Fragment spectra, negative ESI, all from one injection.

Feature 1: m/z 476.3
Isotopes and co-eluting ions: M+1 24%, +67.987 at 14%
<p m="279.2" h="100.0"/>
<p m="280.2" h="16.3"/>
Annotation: Tentative composition C23H43NO7P-. The call may need more than this one scan. Estimated probability 0.69. RT = 4017 s CE 35.

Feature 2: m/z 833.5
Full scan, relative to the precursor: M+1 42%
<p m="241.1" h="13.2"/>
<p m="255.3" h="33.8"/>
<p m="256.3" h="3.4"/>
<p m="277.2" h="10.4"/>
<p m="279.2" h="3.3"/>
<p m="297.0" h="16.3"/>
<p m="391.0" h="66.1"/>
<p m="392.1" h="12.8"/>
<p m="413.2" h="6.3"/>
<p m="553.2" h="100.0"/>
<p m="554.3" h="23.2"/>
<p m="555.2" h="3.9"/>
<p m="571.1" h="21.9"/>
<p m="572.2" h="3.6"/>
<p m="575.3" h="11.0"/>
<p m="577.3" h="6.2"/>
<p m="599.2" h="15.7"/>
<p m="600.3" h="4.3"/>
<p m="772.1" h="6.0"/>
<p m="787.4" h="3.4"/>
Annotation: Tentative composition C43H78O13P-. The call may need more than this one scan. RT = 3988 s CE 35.

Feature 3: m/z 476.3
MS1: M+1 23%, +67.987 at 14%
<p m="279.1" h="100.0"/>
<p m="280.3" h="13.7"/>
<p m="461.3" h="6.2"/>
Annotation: Tentative composition C23H43NO7P-. The call may need more than this one scan. RT = 4023 s CE 35.

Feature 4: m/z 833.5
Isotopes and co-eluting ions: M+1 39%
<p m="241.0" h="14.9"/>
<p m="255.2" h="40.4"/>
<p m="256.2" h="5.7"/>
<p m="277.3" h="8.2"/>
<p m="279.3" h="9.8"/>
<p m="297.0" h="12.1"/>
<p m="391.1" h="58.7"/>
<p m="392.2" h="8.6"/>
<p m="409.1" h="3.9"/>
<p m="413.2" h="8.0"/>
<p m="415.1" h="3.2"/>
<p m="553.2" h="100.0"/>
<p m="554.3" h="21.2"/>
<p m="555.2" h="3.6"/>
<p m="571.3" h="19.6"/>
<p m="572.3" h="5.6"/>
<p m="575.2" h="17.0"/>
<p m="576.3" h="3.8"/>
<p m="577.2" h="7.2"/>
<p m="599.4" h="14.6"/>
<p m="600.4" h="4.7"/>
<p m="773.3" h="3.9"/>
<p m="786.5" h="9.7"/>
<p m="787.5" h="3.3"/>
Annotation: Tentative composition C43H78O13P-. The call may need more than this one scan. RT = 3990 s CE 35.

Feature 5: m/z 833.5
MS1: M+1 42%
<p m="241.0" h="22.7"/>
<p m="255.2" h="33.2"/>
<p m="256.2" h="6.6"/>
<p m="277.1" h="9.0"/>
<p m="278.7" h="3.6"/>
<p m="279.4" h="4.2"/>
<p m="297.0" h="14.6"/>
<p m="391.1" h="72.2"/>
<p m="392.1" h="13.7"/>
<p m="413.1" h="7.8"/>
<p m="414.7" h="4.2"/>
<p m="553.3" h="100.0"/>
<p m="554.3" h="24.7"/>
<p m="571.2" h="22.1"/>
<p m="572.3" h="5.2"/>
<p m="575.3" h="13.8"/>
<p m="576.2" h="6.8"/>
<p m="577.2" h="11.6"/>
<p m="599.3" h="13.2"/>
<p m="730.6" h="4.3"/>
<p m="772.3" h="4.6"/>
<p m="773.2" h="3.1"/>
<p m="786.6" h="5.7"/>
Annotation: Tentative composition C43H78O13P-. The call may need more than this one scan. RT = 3963 s CE 35.

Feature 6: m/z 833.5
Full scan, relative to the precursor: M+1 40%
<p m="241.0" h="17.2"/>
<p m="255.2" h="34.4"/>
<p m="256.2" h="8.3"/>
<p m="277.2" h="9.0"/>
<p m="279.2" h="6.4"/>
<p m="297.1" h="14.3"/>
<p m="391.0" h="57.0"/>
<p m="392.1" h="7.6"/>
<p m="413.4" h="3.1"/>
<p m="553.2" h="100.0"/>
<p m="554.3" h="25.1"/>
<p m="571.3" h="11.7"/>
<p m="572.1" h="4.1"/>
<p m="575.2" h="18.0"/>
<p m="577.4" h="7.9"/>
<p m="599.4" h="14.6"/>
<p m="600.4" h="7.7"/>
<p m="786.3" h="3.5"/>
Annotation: Tentative composition C43H78O13P-. The call may need more than this one scan. RT = 3960 s CE 35.

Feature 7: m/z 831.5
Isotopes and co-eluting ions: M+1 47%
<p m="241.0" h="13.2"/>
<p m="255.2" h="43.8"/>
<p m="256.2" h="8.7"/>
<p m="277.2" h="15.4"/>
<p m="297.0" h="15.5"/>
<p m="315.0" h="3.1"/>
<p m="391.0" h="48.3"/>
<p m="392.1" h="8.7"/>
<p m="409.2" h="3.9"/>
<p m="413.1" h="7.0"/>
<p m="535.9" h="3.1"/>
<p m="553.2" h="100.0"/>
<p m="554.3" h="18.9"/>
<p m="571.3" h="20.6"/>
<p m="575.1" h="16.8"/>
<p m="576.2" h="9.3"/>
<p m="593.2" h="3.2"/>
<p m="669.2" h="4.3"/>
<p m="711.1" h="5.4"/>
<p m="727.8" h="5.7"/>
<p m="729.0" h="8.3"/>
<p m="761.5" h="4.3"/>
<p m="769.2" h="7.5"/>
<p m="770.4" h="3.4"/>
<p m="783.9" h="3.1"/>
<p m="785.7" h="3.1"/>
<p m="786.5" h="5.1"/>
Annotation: Tentative composition C43H76O13P-. The call may need more than this one scan. Estimated probability 0.60. RT = 3960 s CE 35.

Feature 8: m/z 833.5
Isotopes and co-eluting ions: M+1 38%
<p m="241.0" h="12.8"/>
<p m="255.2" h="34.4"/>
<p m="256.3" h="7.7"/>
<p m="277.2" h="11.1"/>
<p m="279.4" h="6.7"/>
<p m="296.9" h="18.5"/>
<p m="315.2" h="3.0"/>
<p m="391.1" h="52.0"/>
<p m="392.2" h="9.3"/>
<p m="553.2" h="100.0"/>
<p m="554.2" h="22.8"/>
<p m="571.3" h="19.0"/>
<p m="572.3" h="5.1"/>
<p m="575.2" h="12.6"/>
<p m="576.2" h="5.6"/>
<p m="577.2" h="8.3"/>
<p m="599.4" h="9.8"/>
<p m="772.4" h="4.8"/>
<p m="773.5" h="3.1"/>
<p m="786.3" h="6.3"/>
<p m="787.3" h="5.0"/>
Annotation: Tentative composition C43H78O13P-. The call may need more than this one scan. RT = 3982 s CE 35.

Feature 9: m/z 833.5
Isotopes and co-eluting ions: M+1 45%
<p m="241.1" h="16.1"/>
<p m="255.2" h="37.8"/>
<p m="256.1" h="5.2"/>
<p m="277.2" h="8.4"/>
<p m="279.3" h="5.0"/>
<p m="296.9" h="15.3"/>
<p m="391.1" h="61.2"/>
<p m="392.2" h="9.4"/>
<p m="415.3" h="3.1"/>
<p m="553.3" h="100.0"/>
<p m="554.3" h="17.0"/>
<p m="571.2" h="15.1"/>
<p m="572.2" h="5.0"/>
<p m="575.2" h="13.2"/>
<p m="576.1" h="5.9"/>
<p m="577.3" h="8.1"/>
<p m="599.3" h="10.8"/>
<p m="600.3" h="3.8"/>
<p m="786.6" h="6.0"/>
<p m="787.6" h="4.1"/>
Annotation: Tentative composition C43H78O13P-. The call may need more than this one scan. Estimated probability 0.67. RT = 3946 s CE 35.

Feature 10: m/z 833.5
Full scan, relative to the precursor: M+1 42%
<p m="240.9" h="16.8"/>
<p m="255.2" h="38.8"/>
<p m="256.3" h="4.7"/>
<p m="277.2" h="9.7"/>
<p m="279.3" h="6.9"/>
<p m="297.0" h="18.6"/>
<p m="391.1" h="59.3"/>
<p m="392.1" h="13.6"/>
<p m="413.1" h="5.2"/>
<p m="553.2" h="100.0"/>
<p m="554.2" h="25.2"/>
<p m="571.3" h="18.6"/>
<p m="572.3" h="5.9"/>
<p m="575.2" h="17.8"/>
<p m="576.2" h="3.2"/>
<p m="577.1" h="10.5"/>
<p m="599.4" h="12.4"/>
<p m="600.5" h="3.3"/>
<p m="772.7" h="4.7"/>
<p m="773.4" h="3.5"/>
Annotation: Tentative composition C43H78O13P-. The call may need more than this one scan. Estimated probability 0.68. RT = 3955 s CE 35.

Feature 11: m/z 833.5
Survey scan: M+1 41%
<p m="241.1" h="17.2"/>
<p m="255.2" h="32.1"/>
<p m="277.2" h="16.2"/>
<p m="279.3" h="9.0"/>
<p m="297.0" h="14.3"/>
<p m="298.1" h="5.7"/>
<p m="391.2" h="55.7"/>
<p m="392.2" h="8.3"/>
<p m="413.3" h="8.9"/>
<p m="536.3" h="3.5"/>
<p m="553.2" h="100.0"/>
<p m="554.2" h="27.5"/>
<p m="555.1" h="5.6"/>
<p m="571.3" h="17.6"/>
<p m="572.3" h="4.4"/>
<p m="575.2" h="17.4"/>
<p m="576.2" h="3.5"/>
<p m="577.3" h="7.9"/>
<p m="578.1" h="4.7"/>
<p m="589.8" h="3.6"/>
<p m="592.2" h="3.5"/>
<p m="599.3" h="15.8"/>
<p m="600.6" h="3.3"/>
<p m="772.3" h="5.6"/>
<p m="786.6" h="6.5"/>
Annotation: Tentative composition C43H78O13P-. The call may need more than this one scan. Estimated probability 0.69. RT = 3938 s CE 35.

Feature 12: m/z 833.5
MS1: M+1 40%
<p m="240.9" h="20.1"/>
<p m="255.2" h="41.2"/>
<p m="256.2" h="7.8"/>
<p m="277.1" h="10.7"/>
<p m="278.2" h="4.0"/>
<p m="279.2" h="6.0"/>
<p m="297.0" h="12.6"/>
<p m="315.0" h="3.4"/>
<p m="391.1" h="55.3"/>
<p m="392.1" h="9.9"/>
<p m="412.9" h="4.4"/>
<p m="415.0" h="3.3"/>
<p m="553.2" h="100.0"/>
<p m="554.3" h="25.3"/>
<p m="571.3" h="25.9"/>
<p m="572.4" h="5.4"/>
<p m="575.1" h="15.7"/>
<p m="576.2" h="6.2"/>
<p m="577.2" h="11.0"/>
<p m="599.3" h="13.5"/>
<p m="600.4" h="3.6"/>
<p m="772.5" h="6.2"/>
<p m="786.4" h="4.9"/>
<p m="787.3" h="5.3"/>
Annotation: Tentative composition C43H78O13P-. The call may need more than this one scan. Estimated probability 0.61. RT = 3965 s CE 35.

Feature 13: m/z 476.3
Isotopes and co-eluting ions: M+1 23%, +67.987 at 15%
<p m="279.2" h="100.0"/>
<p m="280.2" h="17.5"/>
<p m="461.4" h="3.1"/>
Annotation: Tentative composition C23H43NO7P-. The call may need more than this one scan. Estimated probability 0.73. RT = 4019 s CE 35.

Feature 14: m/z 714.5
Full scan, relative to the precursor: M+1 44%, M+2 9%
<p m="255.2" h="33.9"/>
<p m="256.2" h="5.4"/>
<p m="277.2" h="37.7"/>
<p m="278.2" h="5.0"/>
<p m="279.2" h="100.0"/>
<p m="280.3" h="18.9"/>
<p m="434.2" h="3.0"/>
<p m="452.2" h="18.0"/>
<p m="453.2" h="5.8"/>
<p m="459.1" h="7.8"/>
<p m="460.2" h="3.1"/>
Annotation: Tentative composition C39H73NO8P-. The call may need more than this one scan. Estimated probability 0.58. RT = 3985 s CE 35.

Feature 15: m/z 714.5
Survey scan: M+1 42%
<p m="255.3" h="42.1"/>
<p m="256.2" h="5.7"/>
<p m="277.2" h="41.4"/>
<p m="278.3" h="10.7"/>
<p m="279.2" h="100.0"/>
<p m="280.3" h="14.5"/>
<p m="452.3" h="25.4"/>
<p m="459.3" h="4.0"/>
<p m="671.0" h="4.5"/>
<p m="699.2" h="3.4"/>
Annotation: Tentative composition C39H73NO8P-. The call may need more than this one scan. RT = 3941 s CE 35.

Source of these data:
Acquired on: Thermo Scientific LTQ FT
